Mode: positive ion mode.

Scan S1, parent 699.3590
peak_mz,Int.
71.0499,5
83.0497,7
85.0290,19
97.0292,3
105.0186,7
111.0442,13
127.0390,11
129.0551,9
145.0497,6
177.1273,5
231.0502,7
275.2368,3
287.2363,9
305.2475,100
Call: Ion formula probably C35H55O14+. Observed at 5.5 min.
Annotated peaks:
305.2475: C20H33O2+
287.2363: C20H31O+
231.0502: C9H11O7+
177.1273: C12H17O+
145.0497: C6H9O4+
129.0551: C6H9O3+
127.0390: C6H7O3+
111.0442: C6H7O2+
105.0186: C3H5O4+
85.0290: C4H5O2+
83.0497: C5H7O+
71.0499: C4H7O+

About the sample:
Source: Stokesia
Instrument: Orbitrap Fusion
Setting: botanical garden, adult live plants
Material: leaf
Title: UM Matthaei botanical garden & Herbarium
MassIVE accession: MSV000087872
